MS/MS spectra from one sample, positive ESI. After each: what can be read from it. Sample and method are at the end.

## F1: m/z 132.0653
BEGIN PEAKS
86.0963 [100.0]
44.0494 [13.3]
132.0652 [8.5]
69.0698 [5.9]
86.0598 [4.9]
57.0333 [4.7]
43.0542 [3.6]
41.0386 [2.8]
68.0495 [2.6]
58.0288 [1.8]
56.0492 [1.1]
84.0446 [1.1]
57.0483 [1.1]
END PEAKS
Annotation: Composition C5H10NO3+; not identified further. Some main peaks are unassigned, so the spectrum may be mixed. The spectrum may be mixed. Observed at 10.7 min. CE 50.

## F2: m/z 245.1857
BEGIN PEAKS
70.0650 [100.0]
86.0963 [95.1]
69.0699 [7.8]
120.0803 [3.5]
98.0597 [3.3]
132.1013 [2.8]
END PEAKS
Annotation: [M+H]+ of C12H24N2O3; a weak lead is H-Leu-Ile-OH, CCC(C)C(NC(=O)C(N)CC(C)C)C(=O)O or something close to it. Likely class: Carboxylic acids and derivatives. Observed at 10.7 min. CE 50.
Peaks: 69.0699 C5H9+ (loss of C7H16N2O3) | 70.0650 C4H8N+ (loss of C8H17NO3) | 86.0963 C5H12N+ (loss of C7H13NO3)

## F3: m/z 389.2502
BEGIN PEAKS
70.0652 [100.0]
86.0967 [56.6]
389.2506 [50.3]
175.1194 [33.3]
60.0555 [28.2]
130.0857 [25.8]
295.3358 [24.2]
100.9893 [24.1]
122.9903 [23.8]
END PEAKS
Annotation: C16H33N6O5+; most likely C16H32N6O5 as [M+H]+. No structure assigned. Likely class: Polypeptides. A better scan would help confirm this. Observed at 10.7 min. CE 50.
Peaks: 70.0652 C4H8N+ | 86.0967 C5H12N+ | 130.0857 C6H12NO2+ | 175.1194 C6H15N4O2+ | 389.2506 C16H33N6O5+ (precursor)

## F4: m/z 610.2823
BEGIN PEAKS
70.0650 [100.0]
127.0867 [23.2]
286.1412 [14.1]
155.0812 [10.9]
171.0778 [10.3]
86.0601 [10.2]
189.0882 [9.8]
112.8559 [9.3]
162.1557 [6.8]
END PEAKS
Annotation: [M+H]+ of C26H39N7O10; a weak lead is NCC(=O)N1CCCC1C(=O)N1CC(O)CC1C(=O)NCC(=O)N1CCCC1C(=O)N1CC(O)CC1C(=O)NCC(=O)O or something close to it. Likely class: Carboxylic acids and derivatives. Observed at 10.7 min. CE 50.
Possible structures for C26H39N7O10 [M+H]+ (probability): NCC(=O)N1CCCC1C(=O)N1CC(O)CC1C(=O)NCC(=O)N1CCCC1C(=O)N1CC(O)CC1C(=O)NCC(=O)O, p=55% | not listed, p=45%
Peaks: 70.0650 C4H8N+ | 86.0601 C4H8NO+ | 127.0867 C6H11N2O+ | 155.0812 C7H11N2O2+ | 189.0882 C8H9N6+ | 286.1412 C13H16N7O+

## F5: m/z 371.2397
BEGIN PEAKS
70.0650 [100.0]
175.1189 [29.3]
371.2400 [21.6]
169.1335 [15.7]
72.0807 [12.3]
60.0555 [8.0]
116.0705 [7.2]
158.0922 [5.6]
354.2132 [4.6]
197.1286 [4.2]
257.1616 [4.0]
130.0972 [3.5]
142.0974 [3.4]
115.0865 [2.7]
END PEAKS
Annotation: [M+H]+ of C16H30N6O4; a weak lead is prolylvalylarginine, CC(C)C(NC(=O)C1CCCN1)C(=O)NC(CCCN=C(N)N)C(=O)O or something close to it. Likely class: Polypeptides. Observed at 10.7 min. CE 50.
Possible structures for C16H30N6O4 [M+H]+ (probability): prolylvalylarginine, CC(C)C(NC(=O)C1CCCN1)C(=O)NC(CCCN=C(N)N)C(=O)O, p=66% | not listed, p=34%
Peaks: 70.0650 C4H8N+ | 72.0807 C4H10N+ | 116.0705 C5H10NO2+ | 158.0922 C6H12N3O2+ | 169.1335 C9H17N2O+ | 175.1189 C6H15N4O2+ (loss of C10H16N2O2) | 197.1286 C10H17N2O2+ (loss of C6H14N4O2) | 354.2132 C16H28N5O4+ (loss of NH3) | 371.2400 C16H31N6O4+ (precursor)

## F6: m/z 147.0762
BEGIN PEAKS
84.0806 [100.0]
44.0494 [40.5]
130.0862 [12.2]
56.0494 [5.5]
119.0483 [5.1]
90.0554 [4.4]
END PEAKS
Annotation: Composition C5H11N2O3+; not identified further. Observed at 10.7 min. CE 50.

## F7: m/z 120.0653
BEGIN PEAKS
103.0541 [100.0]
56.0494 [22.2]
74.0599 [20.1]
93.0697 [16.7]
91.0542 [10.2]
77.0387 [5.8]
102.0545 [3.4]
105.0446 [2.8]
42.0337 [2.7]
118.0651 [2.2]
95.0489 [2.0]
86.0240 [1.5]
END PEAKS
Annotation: Composition C4H10NO3+; not identified further. The spectrum may be mixed. Observed at 10.7 min. CE 50.

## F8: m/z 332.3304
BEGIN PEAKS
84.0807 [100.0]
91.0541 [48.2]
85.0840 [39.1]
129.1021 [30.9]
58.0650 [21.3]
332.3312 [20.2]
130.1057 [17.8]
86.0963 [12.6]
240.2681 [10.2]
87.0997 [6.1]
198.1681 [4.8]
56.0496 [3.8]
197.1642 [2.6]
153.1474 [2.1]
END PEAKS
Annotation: [M]+ of C23H42N; probably Benzyl-dimethyl-tetradecylammonium, CCCCCCCCCCCCCC[N+](C)(C)Cc1ccccc1 or a near isomer. Likely class: Benzene and substituted derivatives. The spectrum may be mixed. Observed at 10.7 min. CE 50.
Possible structures for C23H42N [M]+ (probability): Benzyl-dimethyl-tetradecylammonium, CCCCCCCCCCCCCC[N+](C)(C)Cc1ccccc1, p=87% | not listed, p=13%
Peaks: 58.0650 C3H8N+ | 84.0807 C5H10N+ | 86.0963 C5H12N+ | 91.0541 C7H7+ | 240.2681 C16H34N+ (loss of C7H8) | 332.3312 C23H42N+ (precursor)

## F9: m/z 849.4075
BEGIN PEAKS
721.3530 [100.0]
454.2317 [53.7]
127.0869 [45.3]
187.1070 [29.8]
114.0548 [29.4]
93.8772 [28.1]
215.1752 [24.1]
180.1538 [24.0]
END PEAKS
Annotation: By mass alone: 127.0869 C6H11N2O+, 114.0548 C5H8NO2+. Formula: undetermined. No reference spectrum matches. Observed at 10.7 min. CE 50.

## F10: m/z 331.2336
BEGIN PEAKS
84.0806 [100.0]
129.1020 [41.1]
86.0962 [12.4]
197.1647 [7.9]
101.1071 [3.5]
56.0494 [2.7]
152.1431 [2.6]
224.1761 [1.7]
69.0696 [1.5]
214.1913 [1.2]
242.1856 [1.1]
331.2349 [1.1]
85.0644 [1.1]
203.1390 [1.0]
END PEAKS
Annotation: [M+H]+ of C15H30N4O4; a weak lead is Lys-Ala-Leu, CC(C)CC(NC(=O)C(C)NC(=O)C(N)CCCCN)C(=O)O or something close to it. Likely class: Polypeptides. Observed at 10.7 min. CE 50.
Possible structures for C15H30N4O4 [M+H]+ (probability): Lys-Ala-Ile, CCC(C)C(NC(=O)C(C)NC(=O)C(N)CCCCN)C(=O)O, p=30% | Lys-Ala-Leu, CC(C)CC(NC(=O)C(C)NC(=O)C(N)CCCCN)C(=O)O, p=12% | Lys-Ile-Ala, CCC(C)C(NC(=O)C(N)CCCCN)C(=O)NC(C)C(=O)O, p=5% | not listed, p=53%
Peaks: 84.0806 C5H10N+ | 86.0962 C5H12N+ | 129.1020 C6H13N2O+ | 197.1647 C11H21N2O+ (loss of C4H10N2O3) | 331.2349 C15H31N4O4+ (precursor)

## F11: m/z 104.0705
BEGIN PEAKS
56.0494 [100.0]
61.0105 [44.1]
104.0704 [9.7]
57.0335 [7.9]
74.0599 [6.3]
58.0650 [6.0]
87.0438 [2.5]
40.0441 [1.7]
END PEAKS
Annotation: C4H10NO2+; most likely C4H9NO2 as [M+H]+. No structure assigned. Observed at 10.7 min. CE 50.
Possible structures for C4H9NO2 [M+H]+ (probability): (3-aminooxetan-3-yl)methanol, NC1(CO)COC1, p=11% | not listed, p=89%
Peaks: 56.0494 C3H6N+ (loss of CH4O2) | 57.0335 C3H5O+ (loss of CH5NO) | 58.0650 C3H8N+ (loss of CH2O2) | 74.0599 C3H8NO+ (loss of CH2O) | 104.0704 C4H10NO2+ (precursor)

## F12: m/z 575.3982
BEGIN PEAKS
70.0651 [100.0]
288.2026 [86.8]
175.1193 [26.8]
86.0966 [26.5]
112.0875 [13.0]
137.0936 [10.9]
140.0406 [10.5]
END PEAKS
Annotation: Best ion formula, uncertain: C24H51N10O6+. Observed at 10.7 min. CE 50.
Peaks: 70.0651 C4H8N+ | 86.0966 C5H12N+ | 112.0875 C5H10N3+ | 175.1193 C6H15N4O2+ | 288.2026 C12H26N5O3+

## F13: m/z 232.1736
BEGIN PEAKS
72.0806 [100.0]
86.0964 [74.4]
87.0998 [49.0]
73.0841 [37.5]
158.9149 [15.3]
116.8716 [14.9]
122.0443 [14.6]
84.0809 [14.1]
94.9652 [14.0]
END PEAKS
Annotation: [M+H]+ of C11H22N2O3; a weak lead is ValylIsoleucine, CCC(C)C(NC(=O)C(N)C(C)C)C(=O)O or something close to it. What was isolated is the M+1 isotope of that ion. Observed at 10.8 min. CE 50.

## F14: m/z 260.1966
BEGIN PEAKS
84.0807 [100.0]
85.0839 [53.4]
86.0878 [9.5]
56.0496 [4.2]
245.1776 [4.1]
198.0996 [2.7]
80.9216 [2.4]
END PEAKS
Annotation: [M+H]+ of C12H25N3O3; a weak lead is H-Lys-Leu-OH, CC(C)CC(NC(=O)C(N)CCCCN)C(=O)O or something close to it. Likely class: Carboxylic acids and derivatives. Observed at 10.8 min. CE 50.
Peaks: 56.0496 C3H6N+ | 84.0807 C5H10N+ (loss of C7H16N2O3)

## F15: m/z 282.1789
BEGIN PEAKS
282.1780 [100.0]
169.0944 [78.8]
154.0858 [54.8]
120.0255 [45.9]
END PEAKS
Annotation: [M+Na]+ of C12H25N3O3; probably H-Lys-Leu-OH, CC(C)CC(NC(=O)C(N)CCCCN)C(=O)O or a near isomer. Likely class: Carboxylic acids and derivatives. This ion alone may not settle the call. Observed at 10.8 min. CE 50.
Peaks: 154.0858 C8H12NO2+ (loss of C4H13N2NaO) | 169.0944 C6H14N2NaO2+ (loss of C6H11NO) | 282.1780 C12H25N3NaO3+ (precursor)

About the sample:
Sample origin: Escherichia coli
Mass spectrometer: Thermo Orbitrap Exploris 240
Strain: clinical isolate
Treatment: untreated growth control
Time: 4 h
Material: culture supernatant
Dataset: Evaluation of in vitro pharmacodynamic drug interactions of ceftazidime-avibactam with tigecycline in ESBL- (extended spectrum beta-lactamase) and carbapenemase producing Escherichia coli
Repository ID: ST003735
